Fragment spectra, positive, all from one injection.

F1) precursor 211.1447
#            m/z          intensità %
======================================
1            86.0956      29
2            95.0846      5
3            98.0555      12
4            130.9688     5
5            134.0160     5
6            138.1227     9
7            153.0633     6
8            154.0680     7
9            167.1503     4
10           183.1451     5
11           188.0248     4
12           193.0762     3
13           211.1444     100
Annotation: C11H19N2O2+; most likely C11H18N2O2 as [M+H]+. No structure assigned. Eluted at 416 s.

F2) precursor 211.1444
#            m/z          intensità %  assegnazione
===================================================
1            86.0971      15           C5H12N+
2            98.0592      8            C5H8NO+
3            115.0937     4
4            127.0794     3
5            138.1277     3            C9H16N+
6            139.1179     2
7            154.0762     3
8            155.0839     5
9            166.1260     4
10           167.1610     3
11           183.1503     9            C10H19N2O+
12           194.1296     4
13           195.1185     5
14           211.1451     100          C11H19N2O2+ (precursor)
Annotation: Tentatively Cyclo(proline-leucine), CC(C)CC1NC(=O)C2CCCN2C1=O or a related isomer (C11H18N2O2, [M+H]+). Class: Carboxylic acids and derivatives. Confidence 0.63. Eluted at 480 s.
Ranked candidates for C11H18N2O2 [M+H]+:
  Cyclo(proline-leucine), CC(C)CC1NC(=O)C2CCCN2C1=O 34%
  CCCCC1NC(=O)C2CCCN2C1=O 14%
  other 52%

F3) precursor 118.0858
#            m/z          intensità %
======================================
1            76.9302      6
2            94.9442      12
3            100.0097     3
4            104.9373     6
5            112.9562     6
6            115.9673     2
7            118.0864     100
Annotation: Ion formula probably C5H12NO2+. This scan alone may not settle the call. Eluted at 377 s.

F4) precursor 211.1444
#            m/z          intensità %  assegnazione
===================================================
1            86.0962      28           C5H12N+
2            97.0670      3
3            114.0901     4            C6H12NO+
4            122.0927     2
5            138.1265     10           C9H16N+
6            148.9300     2
7            150.0990     3
8            154.0616     2
9            154.0783     3
10           165.0305     2
11           176.1516     2
12           176.9686     2
13           185.1608     2
14           194.1186     2            C11H16NO2+
15           195.0773     2
16           195.1190     2
17           197.1574     5
18           211.1442     100          C11H19N2O2+ (precursor)
Annotation: C11H19N2O2+; most likely C11H18N2O2 as [M+H]+. No structure assigned. Confidence 0.87. Eluted at 350 s.
Ranked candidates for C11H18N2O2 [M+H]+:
  Cyclo(proline-leucine), CC(C)CC1NC(=O)C2CCCN2C1=O 22%
  other 78%

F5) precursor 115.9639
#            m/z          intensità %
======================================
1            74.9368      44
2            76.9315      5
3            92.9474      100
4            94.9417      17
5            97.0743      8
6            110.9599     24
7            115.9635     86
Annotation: Likely inorganic or metal-containing ion. Confidence 0.80. Eluted at 442 s.

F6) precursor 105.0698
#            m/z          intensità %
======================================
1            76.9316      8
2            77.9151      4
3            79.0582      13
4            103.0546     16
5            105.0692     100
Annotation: Composition C8H9+; not identified further. This scan alone may not settle the call. Eluted at 381 s.

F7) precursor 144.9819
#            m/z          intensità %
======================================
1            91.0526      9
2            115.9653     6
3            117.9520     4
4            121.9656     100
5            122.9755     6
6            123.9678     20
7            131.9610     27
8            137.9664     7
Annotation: Likely inorganic or metal-containing ion. Confidence 0.80. Eluted at 464 s.

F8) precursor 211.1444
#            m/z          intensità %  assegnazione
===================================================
1            86.0955      17           C5H12N+
2            87.0996      5
3            98.0590      11           C5H8NO+
4            115.0506     6            C4H7N2O2+
5            123.0932     3            C7H11N2+
6            154.0732     7
7            155.1564     5
8            166.1211     4            C10H16NO+
9            168.0770     3
10           174.0126     5
11           183.1516     3
12           184.1557     5
13           193.0784     4
14           195.0758     4
15           209.1422     4
16           211.1447     100          C11H19N2O2+ (precursor)
Annotation: C11H19N2O2+; most likely C11H18N2O2 as [M+H]+. No structure assigned. Class: Carboxylic acids and derivatives. Confidence 0.72. Eluted at 445 s.
Ranked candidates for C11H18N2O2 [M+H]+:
  Cyclo(proline-leucine), CC(C)CC1NC(=O)C2CCCN2C1=O 10%
  other 90%

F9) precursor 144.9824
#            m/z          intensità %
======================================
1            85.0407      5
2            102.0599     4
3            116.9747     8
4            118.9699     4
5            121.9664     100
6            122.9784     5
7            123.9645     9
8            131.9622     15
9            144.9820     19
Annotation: Ion formula probably C5H2N2NaS+. This scan alone may not settle the call. Much of the strong signal is not assigned to this ion. Eluted at 487 s.

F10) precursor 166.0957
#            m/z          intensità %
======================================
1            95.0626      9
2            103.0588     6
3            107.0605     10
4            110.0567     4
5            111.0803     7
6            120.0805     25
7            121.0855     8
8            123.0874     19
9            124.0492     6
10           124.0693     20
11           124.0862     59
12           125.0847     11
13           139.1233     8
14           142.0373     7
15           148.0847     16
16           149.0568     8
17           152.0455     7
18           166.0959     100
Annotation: Ion formula probably C8H12N3O+. This scan alone may not settle the call. Eluted at 494 s.

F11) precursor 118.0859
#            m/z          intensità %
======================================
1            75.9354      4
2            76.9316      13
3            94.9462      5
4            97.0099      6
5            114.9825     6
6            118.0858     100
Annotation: Ion formula probably C5H12NO2+. Eluted at 440 s.

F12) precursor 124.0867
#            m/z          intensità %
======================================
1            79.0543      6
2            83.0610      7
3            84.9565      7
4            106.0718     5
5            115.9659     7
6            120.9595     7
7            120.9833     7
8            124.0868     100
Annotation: Ion formula probably C6H10N3+. Eluted at 335 s.

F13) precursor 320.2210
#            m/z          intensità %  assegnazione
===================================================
1            80.0586      5
2            85.0960      8
3            114.0895     4
4            120.0797     78           C8H10N+
5            131.0523     7
6            149.0607     8            C9H9O2+
7            154.9292     4
8            155.1391     11
9            166.0868     100          C9H12NO2+
10           197.1252     4
11           202.8616     4
12           235.0390     4
13           238.9689     6
14           242.1106     4
15           269.0867     4
16           289.1639     4
17           295.0260     4
18           307.1144     4
Annotation: C19H30NO3+; most likely C19H29NO3 as [M+H]+. No structure assigned. Class: Carboxylic acids and derivatives. This scan alone may not settle the call. Confidence 0.81. Eluted at 276 s.
Ranked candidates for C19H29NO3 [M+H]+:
  Phe-C10:0, CCCCCCCCCC(=O)NC(Cc1ccccc1)C(=O)O 21%
  2-(3,7-dimethyloctanoylamino)-3-phenylpropanoic acid, CC(C)CCCC(C)CC(=O)NC(Cc1ccccc1)C(=O)O 13%
  other 66%

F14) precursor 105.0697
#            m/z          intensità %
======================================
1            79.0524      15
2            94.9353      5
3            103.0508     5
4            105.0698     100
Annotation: Composition C8H9+; not identified further. This scan alone may not settle the call. Eluted at 414 s.

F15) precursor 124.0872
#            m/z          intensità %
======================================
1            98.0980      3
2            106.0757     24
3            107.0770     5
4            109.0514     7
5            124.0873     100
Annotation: Ion formula probably C6H10N3+. Eluted at 373 s.

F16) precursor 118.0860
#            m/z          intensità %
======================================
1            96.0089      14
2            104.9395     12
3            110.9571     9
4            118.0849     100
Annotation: Ion formula probably C5H12NO2+. Eluted at 475 s.

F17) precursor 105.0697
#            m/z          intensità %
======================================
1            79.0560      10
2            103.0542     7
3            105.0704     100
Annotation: Composition C8H9+; not identified further. This scan alone may not settle the call. Eluted at 511 s.

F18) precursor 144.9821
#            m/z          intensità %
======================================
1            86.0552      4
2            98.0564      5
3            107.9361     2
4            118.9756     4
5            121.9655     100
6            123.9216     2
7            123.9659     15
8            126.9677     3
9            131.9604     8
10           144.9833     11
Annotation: Likely inorganic or metal-containing ion. Confidence 0.80. Eluted at 520 s.

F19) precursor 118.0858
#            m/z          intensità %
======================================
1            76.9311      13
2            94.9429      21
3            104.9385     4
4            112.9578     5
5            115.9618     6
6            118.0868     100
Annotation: Composition C5H12NO2+; not identified further. This scan alone may not settle the call. Eluted at 407 s.

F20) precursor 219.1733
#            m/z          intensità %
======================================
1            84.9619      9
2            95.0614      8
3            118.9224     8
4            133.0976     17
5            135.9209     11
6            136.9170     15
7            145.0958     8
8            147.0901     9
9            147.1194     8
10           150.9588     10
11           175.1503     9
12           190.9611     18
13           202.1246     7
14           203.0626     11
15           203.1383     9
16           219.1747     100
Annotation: Ion formula probably C15H23O+. This scan alone may not settle the call. Eluted at 300 s.

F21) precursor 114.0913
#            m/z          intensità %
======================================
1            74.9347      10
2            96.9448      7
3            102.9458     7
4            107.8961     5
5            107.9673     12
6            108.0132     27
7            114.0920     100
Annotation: Ion formula probably C6H12NO+. Eluted at 495 s.

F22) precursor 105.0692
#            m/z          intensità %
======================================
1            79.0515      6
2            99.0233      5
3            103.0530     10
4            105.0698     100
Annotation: Composition C8H9+; not identified further. This scan alone may not settle the call. Eluted at 317 s.

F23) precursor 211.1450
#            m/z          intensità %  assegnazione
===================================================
1            86.0965      20           C5H12N+
2            98.0598      6            C5H8NO+
3            110.0590     3            C6H8NO+
4            114.0970     9
5            123.0955     3
6            126.0802     4
7            130.0169     3
8            137.0857     4
9            139.0099     3
10           140.1451     2
11           154.0740     13
12           155.1513     4
13           167.0822     3            C8H11N2O2+
14           183.1526     6
15           192.0597     3
16           195.1115     3            C10H15N2O2+
17           197.9230     3
18           211.1455     100          C11H19N2O2+ (precursor)
Annotation: Ion formula probably C11H19N2O2+. Class: Carboxylic acids and derivatives. Confidence 0.79. Eluted at 299 s.
Ranked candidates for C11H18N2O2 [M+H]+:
  Cyclo(proline-leucine), CC(C)CC1NC(=O)C2CCCN2C1=O 22%
  CCCCC1NC(=O)C2CCCN2C1=O 3%
  other 75%

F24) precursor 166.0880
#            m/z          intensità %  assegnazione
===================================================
1            84.9555      27
2            102.9722     12
3            103.0254     13
4            112.0408     8            C5H6NO2+
5            120.0595     7
6            120.0812     100          C8H10N+
7            121.0782     8
8            124.0974     7
9            125.9912     10
10           133.0402     9
11           142.9570     9
12           143.9975     10
13           146.9956     8
14           152.0705     11           C8H10NO2+
15           163.0628     13
16           166.0840     10
Annotation: Ion formula probably C9H12NO2+. This scan alone may not settle the call. Confidence 0.66. Eluted at 289 s.
Ranked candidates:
  Phenylalanine, NC(Cc1ccccc1)C(=O)O as [M+H]+ 14%
  Cinnamic acid, O=C(O)C=Cc1ccccc1 as [M+NH4]+ 8%
  other 78%

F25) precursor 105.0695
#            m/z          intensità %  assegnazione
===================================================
1            76.9289      6
2            79.0547      11           C6H7+
3            105.0689     100          C8H9+ (precursor)
Annotation: Composition C8H9+; not identified further. This scan alone may not settle the call. Confidence 0.97. Eluted at 480 s.

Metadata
Study organism: Escherichia coli
Instrument: maXis 4G
Preparation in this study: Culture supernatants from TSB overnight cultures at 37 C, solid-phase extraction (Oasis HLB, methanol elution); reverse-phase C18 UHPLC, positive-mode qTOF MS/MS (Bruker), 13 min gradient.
Extract: solid-phase extraction, methanol eluate
Medium: tryptic soy broth
Material: culture supernatant
Dataset: AMG Bloom Attack
